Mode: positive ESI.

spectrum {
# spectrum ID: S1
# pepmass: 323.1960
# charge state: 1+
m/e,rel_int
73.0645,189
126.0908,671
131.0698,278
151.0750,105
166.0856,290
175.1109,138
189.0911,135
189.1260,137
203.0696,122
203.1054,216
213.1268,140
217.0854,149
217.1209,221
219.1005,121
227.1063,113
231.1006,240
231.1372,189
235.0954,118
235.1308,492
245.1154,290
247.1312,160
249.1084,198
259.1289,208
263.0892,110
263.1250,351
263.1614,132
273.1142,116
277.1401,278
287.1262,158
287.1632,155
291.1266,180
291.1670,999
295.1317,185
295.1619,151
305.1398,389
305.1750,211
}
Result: Tentative composition C17H27N2O4+. (p = 0.59). Retention time: 334 s.
Peak formulas, by exact mass: m/z 73.0645 C4H9O+; m/z 126.0908 C7H12NO+ (C10H15NO3 lost); m/z 131.0698 C6H11O3+ (C11H16N2O lost); m/z 151.0750 C9H11O2+ (C8H16N2O2 lost); m/z 166.0856 C9H12NO2+ (C8H15NO2 lost); m/z 175.1109 C12H15O+ (C5H12N2O3 lost); m/z 189.1260 C13H17O+ (C4H10N2O3 lost); m/z 203.1054 C13H15O2+ (C4H12N2O2 lost); m/z 213.1268 C15H17O+ (C2H10N2O3 lost); m/z 217.1209 C14H17O2+ (C3H10N2O2 lost); m/z 219.1005 C13H15O3+ (C4H12N2O lost); m/z 227.1063 C15H15O2+ (C2H12N2O2 lost); m/z 231.1006 C14H15O3+ (C3H12N2O lost); m/z 231.1372 C15H19O2+ (C2H8N2O2 lost); m/z 235.0954 C13H15O4+ (C4H12N2 lost); m/z 235.1308 C14H19O3+ (C3H8N2O lost); m/z 245.1154 C15H17O3+ (C2H10N2O lost); m/z 247.1312 C15H19O3+ (C2H8N2O lost)

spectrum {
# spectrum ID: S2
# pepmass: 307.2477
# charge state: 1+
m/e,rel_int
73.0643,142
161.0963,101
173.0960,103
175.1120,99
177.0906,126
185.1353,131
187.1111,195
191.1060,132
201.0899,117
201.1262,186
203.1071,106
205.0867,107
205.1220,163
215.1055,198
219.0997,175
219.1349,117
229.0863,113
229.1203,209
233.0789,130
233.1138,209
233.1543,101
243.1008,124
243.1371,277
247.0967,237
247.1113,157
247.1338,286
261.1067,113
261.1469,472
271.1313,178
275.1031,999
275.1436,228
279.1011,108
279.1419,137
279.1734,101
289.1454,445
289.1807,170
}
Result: Tentative composition C16H35O5+. The call may need more than this one scan. Retention time: 327 s.

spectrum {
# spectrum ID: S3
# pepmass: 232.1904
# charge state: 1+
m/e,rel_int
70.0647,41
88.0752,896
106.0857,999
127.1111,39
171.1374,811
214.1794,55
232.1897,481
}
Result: [M+H]+ of C12H25NO3, probably N,N-bis(2-hydroxyethyl)octanamide, CCCCCCCC(=O)N(CCO)CCO. (p = 0.78). Retention time: 342 s.
Ranked candidates for C12H25NO3 [M+H]+: N,N-bis(2-hydroxyethyl)octanamide, CCCCCCCC(=O)N(CCO)CCO (0.78); not listed (0.22)
Peak formulas, by exact mass: m/z 70.0647 C4H8N+ (C8H18O3 lost); m/z 88.0752 C4H10NO+ (C8H16O2 lost); m/z 106.0857 C4H12NO2+ from *N(CCO)CCO; m/z 171.1374 C10H19O2+ (C2H7NO lost); m/z 214.1794 C12H24NO2+ (H2O lost); m/z 232.1897 precursor

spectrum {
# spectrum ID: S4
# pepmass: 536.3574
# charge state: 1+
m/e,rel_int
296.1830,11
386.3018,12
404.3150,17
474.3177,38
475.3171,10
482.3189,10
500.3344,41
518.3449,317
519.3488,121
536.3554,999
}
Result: Tentative composition C30H50NO7+. (p = 0.83). Retention time: 340 s.
Peak formulas, by exact mass: m/z 404.3150 C25H42NO3+ (C5H8O4 lost); m/z 474.3177 C28H44NO5+ (C2H6O2 lost); m/z 500.3344 C30H46NO5+ (2 H2O lost); m/z 518.3449 C30H48NO6+ (H2O lost); m/z 536.3554 precursor

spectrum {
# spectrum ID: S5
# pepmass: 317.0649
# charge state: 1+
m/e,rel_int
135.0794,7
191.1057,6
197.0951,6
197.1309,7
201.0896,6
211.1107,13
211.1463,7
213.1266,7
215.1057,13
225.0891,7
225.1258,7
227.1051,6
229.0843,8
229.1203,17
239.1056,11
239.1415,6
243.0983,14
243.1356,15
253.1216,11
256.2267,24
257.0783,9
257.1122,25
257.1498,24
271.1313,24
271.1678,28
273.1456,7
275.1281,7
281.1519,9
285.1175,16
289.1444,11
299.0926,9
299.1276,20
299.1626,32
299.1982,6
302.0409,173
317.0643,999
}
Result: Ion formula C16H13O7+; adduct and structure open. Retention time: 337 s.

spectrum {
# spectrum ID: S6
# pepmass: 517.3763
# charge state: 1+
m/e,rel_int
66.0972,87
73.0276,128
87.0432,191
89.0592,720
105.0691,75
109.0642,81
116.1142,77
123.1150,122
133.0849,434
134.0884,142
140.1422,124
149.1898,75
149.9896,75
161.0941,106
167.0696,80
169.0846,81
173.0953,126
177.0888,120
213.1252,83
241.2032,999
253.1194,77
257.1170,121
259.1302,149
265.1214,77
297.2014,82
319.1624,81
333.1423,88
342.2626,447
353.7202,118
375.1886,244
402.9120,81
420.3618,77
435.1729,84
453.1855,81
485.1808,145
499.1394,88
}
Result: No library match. Formula: undetermined. Fragments with one fitting formula: 167.0696 C9H11O3+, 140.1422 C9H18N+, 133.0849 C6H13O3+, 109.0642 C7H9O+, 105.0691 C8H9+, 89.0592 C4H9O2+, 87.0432 C4H7O2+, 73.0276 C3H5O2+. Retention time: 309 s.

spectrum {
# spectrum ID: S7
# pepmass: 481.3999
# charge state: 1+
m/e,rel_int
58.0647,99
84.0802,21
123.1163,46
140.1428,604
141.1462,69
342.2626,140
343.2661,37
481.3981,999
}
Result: Ion C28H53N2O4+, likely [M+H]+ of C28H52N2O4; structure open. Class: Fatty Acyls. (p = 0.99). Retention time: 315 s.
Ranked candidates for C28H52N2O4 [M+H]+: Bis(2,2,6,6-tetramethyl-4-piperidyl)sebacate, CC1(C)CC(OC(=O)CCCCCCCCC(=O)OC2CC(C)(C)NC(C)(C)C2)CC(C)(C)N1 (0.30); CCCCCCCC(C(=O)OC1CC(C)(C)NC(C)(C)C1)C(=O)OC1CC(C)(C)NC(C)(C)C1 (0.04); not listed (0.66)
Peak formulas, by exact mass: m/z 58.0647 C3H8N+; m/z 123.1163 C9H15+; m/z 140.1428 C9H18N+; m/z 342.2626 C19H36NO4+ (C9H17N lost); m/z 481.3981 precursor

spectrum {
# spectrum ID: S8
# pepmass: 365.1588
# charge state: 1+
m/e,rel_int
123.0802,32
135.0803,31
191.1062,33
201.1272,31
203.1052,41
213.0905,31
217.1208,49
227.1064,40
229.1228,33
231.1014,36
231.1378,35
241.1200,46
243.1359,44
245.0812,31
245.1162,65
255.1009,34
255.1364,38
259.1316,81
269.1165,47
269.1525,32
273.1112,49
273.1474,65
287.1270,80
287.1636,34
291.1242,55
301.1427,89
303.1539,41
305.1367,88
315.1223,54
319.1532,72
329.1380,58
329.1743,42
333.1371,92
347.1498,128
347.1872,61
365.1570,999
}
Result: Ion C19H25O7+, likely [M+H]+ of C19H24O7; structure open. (p = 0.92). Retention time: 335 s.
Peak formulas, by exact mass: m/z 123.0802 C8H11O+; m/z 135.0803 C9H11O+; m/z 191.1062 C12H15O2+ (C7H10O5 lost); m/z 201.1272 C14H17O+ (C5H8O6 lost); m/z 203.1052 C13H15O2+ (C6H10O5 lost); m/z 213.0905 C14H13O2+ (C5H12O5 lost); m/z 217.1208 C14H17O2+ (C5H8O5 lost); m/z 227.1064 C15H15O2+ (C4H10O5 lost); m/z 243.1359 C16H19O2+ (C3H6O5 lost); m/z 245.1162 C15H17O3+ (C4H8O4 lost); m/z 255.1009 C16H15O3+ (C3H10O4 lost); m/z 255.1364 C17H19O2+ (C2H6O5 lost); m/z 259.1316 C16H19O3+ (C3H6O4 lost); m/z 269.1165 C17H17O3+ (C2H8O4 lost); m/z 269.1525 C18H21O2+ (CH4O5 lost); m/z 273.1112 C16H17O4+ (C3H8O3 lost); m/z 273.1474 C17H21O3+ (C2H4O4 lost); m/z 287.1270 C17H19O4+ (C2H6O3 lost); m/z 287.1636 C18H23O3+ (CH2O4 lost); m/z 301.1427 C18H21O4+ (CH2O2 + H2O lost); m/z 305.1367 C17H21O5+ (C2H4O2 lost); m/z 319.1532 C18H23O5+ (CH2O2 lost); m/z 365.1570 precursor

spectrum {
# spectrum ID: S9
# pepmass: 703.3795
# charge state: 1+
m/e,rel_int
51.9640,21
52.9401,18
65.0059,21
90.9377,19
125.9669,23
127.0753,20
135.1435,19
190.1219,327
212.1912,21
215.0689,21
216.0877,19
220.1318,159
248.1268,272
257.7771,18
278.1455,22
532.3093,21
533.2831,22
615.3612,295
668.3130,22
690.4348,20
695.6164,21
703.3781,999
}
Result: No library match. Formula candidates: C37H55N2O11+ (score 0.27, explains 64%). Retention time: 341 s.

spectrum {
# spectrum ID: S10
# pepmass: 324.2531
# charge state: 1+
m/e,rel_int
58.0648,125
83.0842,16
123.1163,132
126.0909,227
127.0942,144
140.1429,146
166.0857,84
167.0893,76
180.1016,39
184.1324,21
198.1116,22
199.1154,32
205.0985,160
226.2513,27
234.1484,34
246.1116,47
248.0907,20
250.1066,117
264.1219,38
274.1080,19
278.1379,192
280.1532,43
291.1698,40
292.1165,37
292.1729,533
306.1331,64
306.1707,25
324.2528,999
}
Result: Ion formula C19H34NO3+; adduct and structure open. This scan alone may not settle the call. Retention time: 309 s.

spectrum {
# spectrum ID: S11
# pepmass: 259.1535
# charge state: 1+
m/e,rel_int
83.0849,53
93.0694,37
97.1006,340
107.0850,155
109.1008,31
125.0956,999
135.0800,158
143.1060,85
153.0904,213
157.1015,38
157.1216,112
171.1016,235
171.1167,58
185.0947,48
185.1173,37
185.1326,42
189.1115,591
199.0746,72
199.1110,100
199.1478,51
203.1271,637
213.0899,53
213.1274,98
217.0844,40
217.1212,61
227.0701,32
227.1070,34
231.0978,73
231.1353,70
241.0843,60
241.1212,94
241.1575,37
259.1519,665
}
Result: Ion C13H23O5+, likely [M+H]+ of C13H22O5; structure open. (p = 0.70). Retention time: 339 s.
Peak formulas, by exact mass: m/z 83.0849 C6H11+ (C7H12O5 lost); m/z 97.1006 C7H13+ (C6H10O5 lost); m/z 107.0850 C8H11+ (C5H12O5 lost); m/z 125.0956 C8H13O+ (C5H10O4 lost); m/z 135.0800 C9H11O+ (C4H12O4 lost); m/z 143.1060 C8H15O2+ (C5H8O3 lost); m/z 153.0904 C9H13O2+ (C4H10O3 lost); m/z 157.1216 C9H17O2+ (C4H6O3 lost); m/z 171.1016 C9H15O3+ (C4H8O2 lost); m/z 189.1115 C9H17O4+ (C4H6O lost); m/z 203.1271 C10H19O4+ (C3H4O lost); m/z 259.1519 precursor

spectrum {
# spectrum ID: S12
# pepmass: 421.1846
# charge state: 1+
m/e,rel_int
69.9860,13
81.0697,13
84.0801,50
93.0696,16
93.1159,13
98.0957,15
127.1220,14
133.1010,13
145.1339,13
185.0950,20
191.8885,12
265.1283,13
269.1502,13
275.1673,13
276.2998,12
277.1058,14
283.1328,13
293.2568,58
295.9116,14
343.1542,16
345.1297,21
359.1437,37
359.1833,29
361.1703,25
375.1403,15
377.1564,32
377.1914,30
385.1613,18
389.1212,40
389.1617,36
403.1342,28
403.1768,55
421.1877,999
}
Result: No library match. Formula: undetermined. Losses from the precursor: 2 H2O to 385.1613, C2H6O to 375.1403. Fragments with one fitting formula: 133.1010 C10H13+, 127.1220 C7H15N2+, 98.0957 C6H12N+, 93.0696 C7H9+, 84.0801 C5H10N+, 81.0697 C6H9+. Retention time: 336 s.

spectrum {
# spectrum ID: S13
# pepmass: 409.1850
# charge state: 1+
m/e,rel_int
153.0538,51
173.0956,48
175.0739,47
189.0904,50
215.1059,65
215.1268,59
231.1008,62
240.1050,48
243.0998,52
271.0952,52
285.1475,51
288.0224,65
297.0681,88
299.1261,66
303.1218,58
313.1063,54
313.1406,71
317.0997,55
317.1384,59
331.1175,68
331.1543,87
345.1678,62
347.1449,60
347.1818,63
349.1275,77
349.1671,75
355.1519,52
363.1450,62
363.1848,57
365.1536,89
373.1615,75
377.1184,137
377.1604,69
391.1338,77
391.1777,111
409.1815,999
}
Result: Tentative composition C21H29O8+. Retention time: 335 s.

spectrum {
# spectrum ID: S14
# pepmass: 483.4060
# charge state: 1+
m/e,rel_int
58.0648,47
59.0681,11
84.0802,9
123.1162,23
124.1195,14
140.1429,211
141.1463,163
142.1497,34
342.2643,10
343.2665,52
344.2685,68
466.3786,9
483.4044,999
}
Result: Tentative composition C28H53N2O4+. The selected precursor is its M+2 isotope peak. Retention time: 307 s.

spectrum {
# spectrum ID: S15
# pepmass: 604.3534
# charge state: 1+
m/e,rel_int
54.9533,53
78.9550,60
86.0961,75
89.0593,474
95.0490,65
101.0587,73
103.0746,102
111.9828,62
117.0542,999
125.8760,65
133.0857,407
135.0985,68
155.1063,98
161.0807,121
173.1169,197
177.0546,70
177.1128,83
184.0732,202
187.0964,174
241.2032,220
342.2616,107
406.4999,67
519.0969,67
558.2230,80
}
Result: Ion formula C26H54NO14+; adduct and structure open. Class: Carboxylic acids and derivatives. This scan alone may not settle the call. (p = 0.93). Retention time: 314 s.
Peak formulas, by exact mass: m/z 89.0593 C4H9O2+; m/z 95.0490 C6H7O+; m/z 101.0587 C5H9O2+; m/z 103.0746 C5H11O2+; m/z 117.0542 C5H9O3+; m/z 133.0857 C6H13O3+; m/z 155.1063 C9H15O2+; m/z 161.0807 C7H13O4+; m/z 173.1169 C9H17O3+; m/z 177.0546 C10H9O3+; m/z 187.0964 C9H15O4+

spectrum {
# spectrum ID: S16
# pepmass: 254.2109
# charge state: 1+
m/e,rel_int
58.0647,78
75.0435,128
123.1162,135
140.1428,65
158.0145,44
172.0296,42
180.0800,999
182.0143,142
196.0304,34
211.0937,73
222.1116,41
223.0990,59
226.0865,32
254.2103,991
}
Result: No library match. Formula: undetermined. Fragments with one fitting formula: 140.1428 C9H18N+, 123.1162 C9H15+, 75.0435 C3H7O2+, 58.0647 C3H8N+. Retention time: 311 s.

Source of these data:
Source given for the study: environmental samples
Instrument: LTQ Orbitrap Elite
This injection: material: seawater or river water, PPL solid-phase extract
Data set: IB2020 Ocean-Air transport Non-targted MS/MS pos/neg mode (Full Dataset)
